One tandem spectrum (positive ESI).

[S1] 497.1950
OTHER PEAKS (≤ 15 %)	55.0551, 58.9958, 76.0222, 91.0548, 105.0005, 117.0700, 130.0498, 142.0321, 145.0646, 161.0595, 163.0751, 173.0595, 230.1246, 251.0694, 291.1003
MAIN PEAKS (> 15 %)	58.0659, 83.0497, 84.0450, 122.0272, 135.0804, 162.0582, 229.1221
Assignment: By mass alone: 145.0646 C10H9O+, 135.0804 C9H11O+, 130.0498 C5H8NO3+, 117.0700 C9H9+, 84.0450 C4H6NO+, 83.0497 C5H7O+. Possible markers: 84.0450 (glutamate or glutamine fragment). Candidate ion formulas, none certain: C23H33N2O8S+ (score 0.20, explains 81%). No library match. CE 27.5.

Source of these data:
Source given for the study: Leonurus japonicus
Mass spectrometer: Q Exactive
Study: Reference metabolome of Leonurus japonicus, several tissues, redundant spectra removed
